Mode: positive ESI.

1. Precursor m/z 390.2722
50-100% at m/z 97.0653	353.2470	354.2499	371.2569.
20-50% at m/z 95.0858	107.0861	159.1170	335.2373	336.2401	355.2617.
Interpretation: C24H37O4+; most likely C24H36O4 as [M+H]+. No structure assigned. Class: Steroids and steroid derivatives. What was isolated is the M+1 isotope of that ion. Estimated probability 0.79. Retention time: 288 s.

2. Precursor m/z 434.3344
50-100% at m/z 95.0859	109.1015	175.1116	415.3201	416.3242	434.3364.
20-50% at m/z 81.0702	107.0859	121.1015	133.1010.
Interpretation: Ion formula C27H45O4+; adduct and structure open. Class: Steroids and steroid derivatives. What was isolated is the M+1 isotope of that ion. Estimated probability 0.97. Retention time: 300 s.

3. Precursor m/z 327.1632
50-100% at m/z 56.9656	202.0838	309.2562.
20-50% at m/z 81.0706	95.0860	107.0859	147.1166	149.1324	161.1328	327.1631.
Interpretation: Fragments with one fitting formula: 161.1328 C12H17+, 149.1324 C11H17+, 147.1166 C11H15+, 107.0859 C8H11+, 95.0860 C7H11+, 81.0706 C6H9+. Formula: undetermined. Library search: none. Retention time: 318 s.

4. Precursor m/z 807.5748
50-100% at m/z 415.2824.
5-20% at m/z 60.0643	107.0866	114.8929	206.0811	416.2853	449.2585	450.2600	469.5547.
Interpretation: Ion formula C48H80NaO8+; adduct and structure open. This scan alone may not settle the call. Estimated probability 0.96. Retention time: 309 s.
Peak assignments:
107.0866 C8H11+
415.2824 C24H40NaO4+

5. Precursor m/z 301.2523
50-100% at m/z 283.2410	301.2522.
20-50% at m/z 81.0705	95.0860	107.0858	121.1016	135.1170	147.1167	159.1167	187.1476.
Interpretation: Ion formula C21H33O+; adduct and structure open. Class: Steroids and steroid derivatives. Estimated probability 1.00. Retention time: 305 s.
Peak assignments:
81.0705 C6H9+
95.0860 C7H11+
107.0858 C8H11+ (C13H22O lost)
121.1016 C9H13+ (C12H20O lost)
135.1170 C10H15+ (C11H18O lost)
147.1167 C11H15+ (C10H18O lost)
159.1167 C12H15+ (C9H18O lost)
187.1476 C14H19+ (C7H14O lost)
301.2522 C21H33O+ (precursor)

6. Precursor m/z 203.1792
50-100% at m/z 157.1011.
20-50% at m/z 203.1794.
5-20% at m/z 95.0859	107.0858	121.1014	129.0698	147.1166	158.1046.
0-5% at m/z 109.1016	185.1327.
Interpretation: Ion formula C15H23+; adduct and structure open. This scan alone may not settle the call. Some main peaks are unassigned, so the spectrum may be mixed. Retention time: 311 s.

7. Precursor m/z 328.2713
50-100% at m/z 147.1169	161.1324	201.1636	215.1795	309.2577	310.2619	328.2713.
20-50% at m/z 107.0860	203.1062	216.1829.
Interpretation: Ion formula probably C23H35O+. What was isolated is the M+1 isotope of that ion. Estimated probability 0.61. Retention time: 329 s.

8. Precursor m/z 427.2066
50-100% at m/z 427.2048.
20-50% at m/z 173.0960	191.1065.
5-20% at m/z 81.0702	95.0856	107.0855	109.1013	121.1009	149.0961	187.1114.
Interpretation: Fragments with one fitting formula: 149.0961 C10H13O+, 121.1009 C9H13+, 109.1013 C8H13+, 107.0855 C8H11+, 95.0856 C7H11+, 81.0702 C6H9+. Formula candidates: C20H31N2O8+ 0.43. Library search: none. Retention time: 305 s.

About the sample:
Organism or sample type: Rattus norvegicus
Mass spectrometer: Q Exactive
Extract: methanol-water methanol-water (1:1)
Method: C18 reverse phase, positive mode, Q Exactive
Time: time point 3
Strain: Sprague Dawley
Treatment: control diet
Latitude and longitude as deposited: 42.06 N, 87.67 W
Sleep: ad libitum
Material: feces
Data set: ONR Primary - Stool and Plasma
Tags: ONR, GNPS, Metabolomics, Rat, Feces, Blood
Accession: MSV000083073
